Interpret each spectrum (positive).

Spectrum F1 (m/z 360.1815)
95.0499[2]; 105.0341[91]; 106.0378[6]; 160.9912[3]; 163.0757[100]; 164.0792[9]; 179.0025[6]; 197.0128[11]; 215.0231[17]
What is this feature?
[M+NH4]+ of C20H22O5; best candidate, uncertain: Di(propylene glycol) dibenzoate, CC(COCC(C)OC(=O)c1ccccc1)OC(=O)c1ccccc1. Likely class: Benzene and substituted derivatives. Observed at 6.7 min.
Peak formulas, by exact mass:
  105.0341: C7H5O+
  163.0757: C10H11O2+
Structure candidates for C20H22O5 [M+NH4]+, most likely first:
  Di(propylene glycol) dibenzoate, CC(COCC(C)OC(=O)c1ccccc1)OC(=O)c1ccccc1: 0.62
  2-(2-benzoyloxypropoxy)propyl benzoate, CC(COC(=O)c1ccccc1)OCC(C)OC(=O)c1ccccc1: 0.14
  2-(1-benzoyloxypropan-2-yloxy)propyl benzoate, CC(COC(=O)c1ccccc1)OC(C)COC(=O)c1ccccc1: 0.06
  3-(3-benzoyloxypropoxy)propyl benzoate, O=C(OCCCOCCCOC(=O)c1ccccc1)c1ccccc1: 0.04
  not listed: 0.14

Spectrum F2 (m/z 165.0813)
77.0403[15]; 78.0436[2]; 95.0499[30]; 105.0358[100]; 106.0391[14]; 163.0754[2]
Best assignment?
Best ion formula, uncertain: C10H11O2+. The selected precursor is its M+2 isotope peak. Observed at 6.7 min.

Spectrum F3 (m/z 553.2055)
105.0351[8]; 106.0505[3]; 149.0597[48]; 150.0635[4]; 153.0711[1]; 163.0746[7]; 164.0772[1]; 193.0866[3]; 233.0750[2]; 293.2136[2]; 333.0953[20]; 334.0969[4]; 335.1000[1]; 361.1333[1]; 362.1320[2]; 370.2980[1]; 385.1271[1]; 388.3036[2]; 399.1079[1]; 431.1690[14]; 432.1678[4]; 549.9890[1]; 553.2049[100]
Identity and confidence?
Likely formula C28H34O10 ([M+Na]+, ion C28H34NaO10+). Observed at 6.7 min.
Peak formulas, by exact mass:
  105.0351: C7H5O+
  149.0597: C9H9O2+
  193.0866: C11H13O3+
  293.2136: C18H29O3+
  553.2049: precursor
Structure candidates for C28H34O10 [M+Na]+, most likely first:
  bis[2-(2-benzoyloxyethoxy)ethyl] hexanedioate, O=C(CCCCC(=O)OCCOCCOC(=O)c1ccccc1)OCCOCCOC(=O)c1ccccc1: 0.30
  not listed: 0.70

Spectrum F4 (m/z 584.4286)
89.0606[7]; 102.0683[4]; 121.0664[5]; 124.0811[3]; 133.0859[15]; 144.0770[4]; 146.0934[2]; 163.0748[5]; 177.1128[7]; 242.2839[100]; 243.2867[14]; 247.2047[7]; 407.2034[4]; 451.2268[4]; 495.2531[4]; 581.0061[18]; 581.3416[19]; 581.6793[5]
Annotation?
Fragments with one fitting formula: 89.0606 C4H9O2+. Tentative formulas, best first: C36H58NO5+ (56% of fragment height). Observed at 6.8 min.

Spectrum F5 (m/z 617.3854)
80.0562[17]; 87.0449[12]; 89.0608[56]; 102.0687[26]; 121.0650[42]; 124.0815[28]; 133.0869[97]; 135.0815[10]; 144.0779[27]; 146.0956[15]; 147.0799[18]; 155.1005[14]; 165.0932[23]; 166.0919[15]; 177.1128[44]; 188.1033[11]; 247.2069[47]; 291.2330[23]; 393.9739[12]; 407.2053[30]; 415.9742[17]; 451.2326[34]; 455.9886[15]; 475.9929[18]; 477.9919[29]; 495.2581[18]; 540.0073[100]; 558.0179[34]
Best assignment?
Fragments with one fitting formula: 89.0608 C4H9O2+, 87.0449 C4H7O2+. Observed at 6.8 min.

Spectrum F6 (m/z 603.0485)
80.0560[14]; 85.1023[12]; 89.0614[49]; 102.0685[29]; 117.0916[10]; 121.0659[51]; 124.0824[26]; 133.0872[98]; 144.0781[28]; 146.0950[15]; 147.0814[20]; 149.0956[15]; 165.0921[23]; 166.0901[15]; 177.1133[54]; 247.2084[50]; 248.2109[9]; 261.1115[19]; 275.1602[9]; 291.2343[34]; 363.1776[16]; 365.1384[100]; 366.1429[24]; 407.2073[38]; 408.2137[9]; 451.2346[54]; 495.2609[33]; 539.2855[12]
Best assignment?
Fragments with one fitting formula: 89.0614 C4H9O2+, 85.1023 C6H13+. Observed at 6.8 min.

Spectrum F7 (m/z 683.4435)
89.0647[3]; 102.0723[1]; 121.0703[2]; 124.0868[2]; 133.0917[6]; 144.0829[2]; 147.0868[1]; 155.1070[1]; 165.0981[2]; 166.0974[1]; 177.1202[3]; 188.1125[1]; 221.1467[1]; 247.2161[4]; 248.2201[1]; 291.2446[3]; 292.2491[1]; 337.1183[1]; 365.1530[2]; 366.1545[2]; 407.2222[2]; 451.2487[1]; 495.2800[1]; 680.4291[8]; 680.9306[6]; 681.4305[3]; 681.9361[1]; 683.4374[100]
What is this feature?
Best ion formula, uncertain: C35H64NaO11+. This scan alone may not settle the call. Observed at 6.9 min.

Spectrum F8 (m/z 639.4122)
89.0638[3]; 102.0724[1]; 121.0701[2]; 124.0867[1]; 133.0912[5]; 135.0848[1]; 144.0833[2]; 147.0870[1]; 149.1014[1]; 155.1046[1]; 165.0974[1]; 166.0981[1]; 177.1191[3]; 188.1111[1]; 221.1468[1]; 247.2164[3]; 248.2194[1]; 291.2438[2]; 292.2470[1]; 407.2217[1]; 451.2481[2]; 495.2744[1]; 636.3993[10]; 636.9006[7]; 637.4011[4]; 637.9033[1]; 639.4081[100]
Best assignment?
Best ion formula, uncertain: C33H60NaO10+. This scan alone may not settle the call. Observed at 6.9 min.

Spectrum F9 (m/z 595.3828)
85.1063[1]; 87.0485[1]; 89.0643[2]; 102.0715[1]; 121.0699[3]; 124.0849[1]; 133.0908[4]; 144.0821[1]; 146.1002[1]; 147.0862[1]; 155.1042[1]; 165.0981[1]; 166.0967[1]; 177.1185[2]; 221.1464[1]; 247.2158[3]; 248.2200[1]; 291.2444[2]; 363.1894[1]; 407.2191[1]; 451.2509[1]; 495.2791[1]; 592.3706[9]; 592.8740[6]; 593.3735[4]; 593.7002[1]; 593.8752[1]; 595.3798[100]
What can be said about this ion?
Best ion formula, uncertain: C31H56NaO9+. This scan alone may not settle the call. Observed at 7.0 min.

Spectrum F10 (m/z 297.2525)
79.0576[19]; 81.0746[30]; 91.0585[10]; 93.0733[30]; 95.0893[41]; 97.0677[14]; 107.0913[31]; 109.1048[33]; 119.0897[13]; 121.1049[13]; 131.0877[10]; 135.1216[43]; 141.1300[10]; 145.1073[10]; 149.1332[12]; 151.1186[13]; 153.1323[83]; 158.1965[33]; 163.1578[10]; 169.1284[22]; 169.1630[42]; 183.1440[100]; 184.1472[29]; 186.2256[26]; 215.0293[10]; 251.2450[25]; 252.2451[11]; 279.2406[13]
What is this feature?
Losses from the precursor: H2O to 279.2406, CH2O2 to 251.2450. Observed at 7.0 min.

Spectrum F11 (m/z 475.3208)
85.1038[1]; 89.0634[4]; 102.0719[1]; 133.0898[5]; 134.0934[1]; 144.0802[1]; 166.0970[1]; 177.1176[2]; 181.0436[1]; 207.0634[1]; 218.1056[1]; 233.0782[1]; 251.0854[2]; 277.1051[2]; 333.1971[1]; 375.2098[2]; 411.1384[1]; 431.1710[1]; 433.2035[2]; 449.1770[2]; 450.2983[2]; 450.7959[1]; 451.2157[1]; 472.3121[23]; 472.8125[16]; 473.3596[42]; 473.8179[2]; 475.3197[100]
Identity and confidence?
Best ion formula, uncertain: C27H43N2O5+. The call may need more than this one scan. Observed at 7.3 min.

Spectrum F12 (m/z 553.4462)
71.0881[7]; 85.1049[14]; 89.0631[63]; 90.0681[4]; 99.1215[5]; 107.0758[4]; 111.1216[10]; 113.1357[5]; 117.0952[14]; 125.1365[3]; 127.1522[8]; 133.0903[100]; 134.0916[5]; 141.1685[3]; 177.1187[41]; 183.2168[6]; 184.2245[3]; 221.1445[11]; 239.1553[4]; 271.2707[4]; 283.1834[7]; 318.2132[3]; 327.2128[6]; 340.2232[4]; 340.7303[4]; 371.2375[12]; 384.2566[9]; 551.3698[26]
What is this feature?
Best ion formula, uncertain: C28H61N2O8+. This ion alone may not settle the call. Some main peaks are unassigned, so the spectrum may be mixed. Observed at 7.3 min.

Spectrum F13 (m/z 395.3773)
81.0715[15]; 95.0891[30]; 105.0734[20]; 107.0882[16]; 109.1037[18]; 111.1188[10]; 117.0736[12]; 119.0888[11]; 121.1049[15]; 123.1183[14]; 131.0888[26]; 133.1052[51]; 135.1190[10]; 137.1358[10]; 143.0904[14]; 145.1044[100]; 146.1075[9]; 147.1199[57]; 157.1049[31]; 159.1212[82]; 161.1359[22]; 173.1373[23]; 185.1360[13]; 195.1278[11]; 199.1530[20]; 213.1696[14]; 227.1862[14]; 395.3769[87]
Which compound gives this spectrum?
Fragments with one fitting formula: 135.1190 C10H15+, 123.1183 C9H15+, 111.1188 C8H15+, 81.0715 C6H9+. Observed at 7.7 min.

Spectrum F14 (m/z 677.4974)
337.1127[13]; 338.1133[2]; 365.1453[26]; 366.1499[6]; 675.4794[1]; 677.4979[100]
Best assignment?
Best ion formula, uncertain: C40H69O8+. This ion alone may not settle the call. Observed at 7.7 min.

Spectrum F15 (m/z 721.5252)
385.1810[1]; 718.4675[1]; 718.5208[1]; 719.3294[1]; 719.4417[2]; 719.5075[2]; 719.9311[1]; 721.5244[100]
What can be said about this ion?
Best ion formula, uncertain: C40H74NaO9+. This ion alone may not settle the call. Observed at 7.8 min.

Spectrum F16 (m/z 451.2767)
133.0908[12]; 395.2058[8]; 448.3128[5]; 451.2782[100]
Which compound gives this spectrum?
Best ion formula, uncertain: C27H40NaO4+. This ion alone may not settle the call. Observed at 7.8 min.

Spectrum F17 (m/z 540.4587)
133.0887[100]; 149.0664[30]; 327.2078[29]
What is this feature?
Best ion formula, uncertain: C32H62NO5+. This scan alone may not settle the call. Observed at 7.9 min.

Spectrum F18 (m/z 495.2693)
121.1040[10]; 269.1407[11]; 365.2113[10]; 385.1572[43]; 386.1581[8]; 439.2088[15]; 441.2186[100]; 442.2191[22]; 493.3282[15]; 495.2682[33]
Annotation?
[M+H]+ of C30H39O4P; best candidate, uncertain: tris(4-tert-butylphenyl) phosphate, CC(C)(C)c1ccc(OP(=O)(Oc2ccc(C(C)(C)C)cc2)Oc2ccc(C(C)(C)C)cc2)cc1. Likely class: Organic phosphoric acids and derivatives. This scan alone may not settle the call. Observed at 8.0 min.
Peak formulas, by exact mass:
  385.1572: C22H26O4P+
  439.2088: C26H32O4P+ (C4H8 lost)
  441.2186: C26H34O4P+ (C4H6 lost)
  495.2682: precursor
Structure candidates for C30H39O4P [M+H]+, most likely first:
  tris(4-tert-butylphenyl) phosphate, CC(C)(C)c1ccc(OP(=O)(Oc2ccc(C(C)(C)C)cc2)Oc2ccc(C(C)(C)C)cc2)cc1: 0.53
  Tris(tert-butylphenyl) phosphate, CC(C)(C)c1ccccc1OP(=O)(Oc1ccccc1C(C)(C)C)Oc1ccccc1C(C)(C)C: 0.03
  tris(3-tert-butylphenyl) phosphate, CC(C)(C)c1cccc(OP(=O)(Oc2cccc(C(C)(C)C)c2)Oc2cccc(C(C)(C)C)c2)c1: 0.03
  not listed: 0.41

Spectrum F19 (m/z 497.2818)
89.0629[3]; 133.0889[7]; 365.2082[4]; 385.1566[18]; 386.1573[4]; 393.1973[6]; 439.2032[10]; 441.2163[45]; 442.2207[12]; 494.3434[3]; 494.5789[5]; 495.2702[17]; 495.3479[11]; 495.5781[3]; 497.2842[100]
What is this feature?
Likely formula C28H43O4P ([M+Na]+, ion C28H43NaO4P+). This ion alone may not settle the call. Observed at 8.0 min.
Peak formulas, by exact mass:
  385.1566: C20H27NaO4P+
  439.2032: C24H33NaO4P+ (C4H10 lost)
  441.2163: C24H35NaO4P+ (C4H8 lost)
  497.2842: precursor

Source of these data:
Source: Homo sapiens
Acquired on: maXis
Preparation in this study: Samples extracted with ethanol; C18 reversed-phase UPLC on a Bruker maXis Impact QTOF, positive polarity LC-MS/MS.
Method: C18 RP-UPLC maXis Impact positive mode
Clinical group: healthy late preterm infant
Material: skin swab
Tags: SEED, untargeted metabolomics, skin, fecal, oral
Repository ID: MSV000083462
